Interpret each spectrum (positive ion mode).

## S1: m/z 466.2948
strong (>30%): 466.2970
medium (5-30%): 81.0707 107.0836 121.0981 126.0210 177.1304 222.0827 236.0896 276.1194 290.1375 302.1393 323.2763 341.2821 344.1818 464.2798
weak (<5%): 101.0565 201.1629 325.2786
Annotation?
Composition C26H44NO4S+; not identified further. This scan alone may not settle the call. Elutes at 471 s.

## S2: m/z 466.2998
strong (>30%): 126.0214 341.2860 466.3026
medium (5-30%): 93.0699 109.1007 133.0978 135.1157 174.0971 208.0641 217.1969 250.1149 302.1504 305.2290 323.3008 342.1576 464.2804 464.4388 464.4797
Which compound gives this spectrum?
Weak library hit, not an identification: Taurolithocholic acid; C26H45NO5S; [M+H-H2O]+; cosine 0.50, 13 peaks. Small ions: 135.1157 C10H15+, 109.1007 C8H13+, 93.0699 C7H9+. Elutes at 503 s.

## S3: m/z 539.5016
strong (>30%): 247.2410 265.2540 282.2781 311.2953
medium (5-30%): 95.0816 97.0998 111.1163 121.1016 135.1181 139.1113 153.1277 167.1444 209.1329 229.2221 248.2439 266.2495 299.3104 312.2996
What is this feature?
Best ion formula, uncertain: C34H67O4+. Elutes at 531 s.

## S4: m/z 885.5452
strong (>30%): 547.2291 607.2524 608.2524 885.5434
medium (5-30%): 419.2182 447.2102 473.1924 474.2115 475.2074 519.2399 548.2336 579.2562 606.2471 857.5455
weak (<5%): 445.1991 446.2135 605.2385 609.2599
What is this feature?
Ion C55H73N4O6+, likely [M+H]+ of C55H72N4O6; structure open. Likely class: Tetrapyrroles and derivatives. (p = 0.86). Elutes at 536 s.
Candidates for C55H72N4O6 [M+H]+, with the chance of each: C=CC1=C(C)C2=NC1=CC1=NC(=C(CC)C1=CO)C=c1[nH]c3c(c1C)C(=O)C(C(=O)OC)C=3C1=NC(=C2)C(C)C1CCC(=O)OCC=C(C)CCCC(C)CCCC(C)CCCC(C)C, p=30% | C=CC1=C(C)C2=NC1=CC1=NC(=CC3=NC4=C(C5=NC(=C2)C(C)C5CCC(=O)OCC=C(C)CCCC(C)CCCC(C)CCCC(C)C)C(O)(C(=O)OC)C(=O)C4=C3C)C(CC)=C1C, p=7% | C=CC1=C2C=C3N=C(C=c4[nH]c5c(c4C)C(=O)C(C(=O)OC)C=5C4=NC(=CC(=N2)C1=CO)C(C)C4CCC(=O)OCC=C(C)CCCC(C)CCCC(C)CCCC(C)C)C(CC)=C3C, p=4% | none of these, p=59%
Fragment ions: 447.2102 C35H27+ | 475.2074 C29H31O6+ | 519.2399 C32H31N4O3+ | 547.2291 C33H31N4O4+ | 579.2562 C34H35N4O5+ | 605.2385 C35H33N4O6+ | 606.2471 C35H34N4O6+• | 607.2524 C35H35N4O6+ | 885.5434 C55H73N4O6+ precursor

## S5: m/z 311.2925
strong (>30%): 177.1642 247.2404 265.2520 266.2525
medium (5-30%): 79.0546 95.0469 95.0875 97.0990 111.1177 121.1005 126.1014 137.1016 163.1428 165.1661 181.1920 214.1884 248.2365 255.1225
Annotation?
Tentative formulas, best first: C20H39O2+ 0.19. Small ions: 126.1014 C6H12N3+, 79.0546 C6H7+. Elutes at 549 s.

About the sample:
Mass spectrometer: maXis
Study design: Fecal samples from a twin cohort were analysed by untargeted LC-MS to find non-invasive biomarkers of disease severity in non-alcoholic fatty liver disease. Healthy participants are compared with people with liver cirrhosis.
Method: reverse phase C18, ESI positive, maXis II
Run type: blank
Project: twin study
Repository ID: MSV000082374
